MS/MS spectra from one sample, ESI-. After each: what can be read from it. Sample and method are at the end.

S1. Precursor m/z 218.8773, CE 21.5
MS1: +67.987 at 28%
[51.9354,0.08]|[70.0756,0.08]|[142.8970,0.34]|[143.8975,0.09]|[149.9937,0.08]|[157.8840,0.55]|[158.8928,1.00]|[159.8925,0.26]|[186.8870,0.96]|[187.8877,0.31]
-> Reads as inorganic or metal-containing ion. Retention 1481 s.

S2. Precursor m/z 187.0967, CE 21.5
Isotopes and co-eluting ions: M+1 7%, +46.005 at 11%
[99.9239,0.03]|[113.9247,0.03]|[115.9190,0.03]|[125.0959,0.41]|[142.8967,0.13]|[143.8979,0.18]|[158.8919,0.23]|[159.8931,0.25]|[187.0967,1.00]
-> Reads as inorganic or metal-containing ion. This scan alone may not settle the call. Retention 1482 s.

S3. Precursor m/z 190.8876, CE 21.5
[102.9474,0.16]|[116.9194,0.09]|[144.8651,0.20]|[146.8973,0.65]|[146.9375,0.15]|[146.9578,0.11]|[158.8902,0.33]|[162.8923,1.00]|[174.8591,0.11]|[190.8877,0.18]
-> Reads as inorganic or metal-containing ion. The spectrum may be mixed. Retention 1482 s.

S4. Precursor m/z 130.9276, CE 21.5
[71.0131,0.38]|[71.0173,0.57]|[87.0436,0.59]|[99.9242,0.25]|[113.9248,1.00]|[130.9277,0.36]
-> Reads as inorganic or metal-containing ion. This scan alone may not settle the call. The spectrum may be mixed. Retention 1482 s.

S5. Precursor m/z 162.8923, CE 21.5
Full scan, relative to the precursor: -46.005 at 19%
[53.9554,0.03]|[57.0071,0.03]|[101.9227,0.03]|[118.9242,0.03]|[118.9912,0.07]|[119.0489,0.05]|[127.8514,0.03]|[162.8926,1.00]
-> Reads as inorganic or metal-containing ion. This scan alone may not settle the call. Retention 1482 s.

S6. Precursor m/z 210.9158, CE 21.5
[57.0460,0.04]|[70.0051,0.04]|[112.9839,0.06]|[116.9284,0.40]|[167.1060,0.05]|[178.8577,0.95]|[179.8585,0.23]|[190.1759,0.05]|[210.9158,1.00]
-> Reads as inorganic or metal-containing ion. Retention 1483 s.

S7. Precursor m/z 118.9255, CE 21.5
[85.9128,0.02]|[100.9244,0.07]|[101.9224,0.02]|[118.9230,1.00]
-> Reads as inorganic or metal-containing ion. This scan alone may not settle the call. The spectrum may be mixed. Retention 1483 s.

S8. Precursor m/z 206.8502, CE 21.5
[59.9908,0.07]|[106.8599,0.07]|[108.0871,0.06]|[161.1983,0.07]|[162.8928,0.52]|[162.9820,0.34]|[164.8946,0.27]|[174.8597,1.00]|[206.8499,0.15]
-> Reads as inorganic or metal-containing ion. The spectrum may be mixed. Retention 1483 s.

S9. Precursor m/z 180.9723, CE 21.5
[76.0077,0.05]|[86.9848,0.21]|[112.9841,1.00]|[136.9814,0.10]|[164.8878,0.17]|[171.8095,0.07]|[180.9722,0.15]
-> Reads as inorganic or metal-containing ion. The spectrum may be mixed. Retention 1484 s.

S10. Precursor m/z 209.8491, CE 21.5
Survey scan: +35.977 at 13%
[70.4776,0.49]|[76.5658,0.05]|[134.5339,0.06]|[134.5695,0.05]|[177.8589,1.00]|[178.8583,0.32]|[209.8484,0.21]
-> Reads as inorganic or metal-containing ion. Retention 1484 s.

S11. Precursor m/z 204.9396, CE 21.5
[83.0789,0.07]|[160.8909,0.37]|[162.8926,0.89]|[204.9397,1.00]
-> Reads as inorganic or metal-containing ion. This scan alone may not settle the call. Retention 1484 s.

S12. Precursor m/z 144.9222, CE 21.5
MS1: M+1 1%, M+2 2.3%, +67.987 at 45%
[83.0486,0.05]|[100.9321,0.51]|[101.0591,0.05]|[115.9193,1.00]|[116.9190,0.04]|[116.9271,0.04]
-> Reads as inorganic or metal-containing ion. Retention 1485 s.

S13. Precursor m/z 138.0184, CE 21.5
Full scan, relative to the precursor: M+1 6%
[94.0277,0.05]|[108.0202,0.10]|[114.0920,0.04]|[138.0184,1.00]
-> Reads as inorganic or metal-containing ion. This scan alone may not settle the call. Retention 1485 s.

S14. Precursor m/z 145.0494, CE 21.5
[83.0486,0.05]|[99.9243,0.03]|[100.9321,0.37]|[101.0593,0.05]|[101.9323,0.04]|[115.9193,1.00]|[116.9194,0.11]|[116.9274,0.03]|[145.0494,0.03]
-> Reads as inorganic or metal-containing ion. The spectrum may be mixed. Retention 1485 s.

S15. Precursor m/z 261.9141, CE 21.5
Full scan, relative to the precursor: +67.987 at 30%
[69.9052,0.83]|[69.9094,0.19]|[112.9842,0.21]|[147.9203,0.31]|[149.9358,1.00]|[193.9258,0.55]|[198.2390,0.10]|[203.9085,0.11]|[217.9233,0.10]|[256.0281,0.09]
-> Reads as inorganic or metal-containing ion. Retention 1486 s.

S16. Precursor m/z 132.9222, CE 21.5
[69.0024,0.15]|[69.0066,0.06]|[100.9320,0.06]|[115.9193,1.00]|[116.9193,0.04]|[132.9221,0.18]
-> Reads as inorganic or metal-containing ion. This scan alone may not settle the call. Retention 1486 s.

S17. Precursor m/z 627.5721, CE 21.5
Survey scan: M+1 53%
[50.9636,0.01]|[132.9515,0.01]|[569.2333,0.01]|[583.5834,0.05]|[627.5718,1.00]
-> Ion formula probably C42H75O3-. This scan alone may not settle the call. Retention 1487 s.
Assigned peaks: 627.5718: C42H75O3- (precursor); 583.5834: C41H75O-

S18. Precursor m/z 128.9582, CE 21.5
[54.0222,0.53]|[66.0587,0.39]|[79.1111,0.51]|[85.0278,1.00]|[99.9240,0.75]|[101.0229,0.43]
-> Reads as inorganic or metal-containing ion. This scan alone may not settle the call. The spectrum may be mixed. Retention 1487 s.

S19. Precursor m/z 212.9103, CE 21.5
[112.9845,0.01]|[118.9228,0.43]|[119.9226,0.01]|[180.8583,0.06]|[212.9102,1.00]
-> Reads as inorganic or metal-containing ion. Retention 1487 s.

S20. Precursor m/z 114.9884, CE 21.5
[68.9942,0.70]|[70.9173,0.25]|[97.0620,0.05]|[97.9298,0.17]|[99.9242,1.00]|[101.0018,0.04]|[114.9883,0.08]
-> Reads as inorganic or metal-containing ion. This scan alone may not settle the call. The spectrum may be mixed. Retention 1487 s.

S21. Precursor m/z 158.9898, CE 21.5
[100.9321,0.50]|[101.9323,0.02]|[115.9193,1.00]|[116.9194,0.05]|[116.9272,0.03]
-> Reads as inorganic or metal-containing ion. The spectrum may be mixed. Retention 1487 s.

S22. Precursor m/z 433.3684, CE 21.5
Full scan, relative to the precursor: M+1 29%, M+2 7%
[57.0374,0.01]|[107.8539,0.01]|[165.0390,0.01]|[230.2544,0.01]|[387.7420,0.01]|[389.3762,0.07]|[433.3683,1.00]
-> Ion formula C28H49O3-; adduct and structure open. This scan alone may not settle the call. Retention 1489 s.

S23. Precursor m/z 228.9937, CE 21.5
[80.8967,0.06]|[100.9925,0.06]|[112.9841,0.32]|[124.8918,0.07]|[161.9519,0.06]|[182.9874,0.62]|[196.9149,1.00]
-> Ion formula C4H3F6O4-; adduct and structure open. This scan alone may not settle the call. The spectrum may be mixed. Retention 1490 s.

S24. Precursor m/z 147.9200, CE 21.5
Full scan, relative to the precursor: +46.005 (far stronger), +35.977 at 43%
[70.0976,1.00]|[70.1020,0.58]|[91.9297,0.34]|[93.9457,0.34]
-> Reads as inorganic or metal-containing ion. This scan alone may not settle the call. Retention 1490 s.

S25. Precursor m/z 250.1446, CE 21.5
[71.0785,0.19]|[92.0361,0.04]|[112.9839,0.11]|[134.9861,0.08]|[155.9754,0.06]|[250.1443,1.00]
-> Reads as inorganic or metal-containing ion. This scan alone may not settle the call. Retention 1490 s.

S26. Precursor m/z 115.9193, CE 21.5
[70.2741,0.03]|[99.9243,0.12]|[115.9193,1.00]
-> Reads as inorganic or metal-containing ion. This scan alone may not settle the call. Retention 1491 s.

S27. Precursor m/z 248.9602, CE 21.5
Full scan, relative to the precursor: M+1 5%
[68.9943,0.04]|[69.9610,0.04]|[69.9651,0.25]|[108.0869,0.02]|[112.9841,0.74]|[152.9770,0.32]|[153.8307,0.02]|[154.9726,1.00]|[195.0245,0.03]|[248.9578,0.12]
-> Reads as inorganic or metal-containing ion. Retention 1492 s.

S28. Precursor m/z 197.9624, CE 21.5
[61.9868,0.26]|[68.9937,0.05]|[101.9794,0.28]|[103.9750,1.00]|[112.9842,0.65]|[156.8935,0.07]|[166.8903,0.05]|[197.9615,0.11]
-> Reads as inorganic or metal-containing ion. Retention 1494 s.

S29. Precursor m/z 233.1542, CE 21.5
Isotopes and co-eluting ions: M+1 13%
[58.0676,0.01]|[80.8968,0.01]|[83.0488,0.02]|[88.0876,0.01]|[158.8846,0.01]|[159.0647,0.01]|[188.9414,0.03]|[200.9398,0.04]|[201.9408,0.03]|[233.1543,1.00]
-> Reads as inorganic or metal-containing ion. This scan alone may not settle the call. Retention 1494 s.

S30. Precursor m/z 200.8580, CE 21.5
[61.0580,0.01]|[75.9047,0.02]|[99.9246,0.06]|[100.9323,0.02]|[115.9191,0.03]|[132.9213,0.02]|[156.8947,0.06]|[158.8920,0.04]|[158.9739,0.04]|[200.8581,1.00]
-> Reads as inorganic or metal-containing ion. The spectrum may be mixed. Retention 1496 s.

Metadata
Sample origin: Solanum lycopersicum
Instrument: Thermo Q Exactive Plus Orbitrap
This injection: strain: Moneymaker; method: C30 reversed phase, negative mode; treatment: hypoxia (48 h waterlogging); extract: isopropanol/chloroform/methanol lipid extraction; material: roots; chromatography: Reversed phase; Thermo Accucore C30 (150 x 2.1mm,2.6um)
Title: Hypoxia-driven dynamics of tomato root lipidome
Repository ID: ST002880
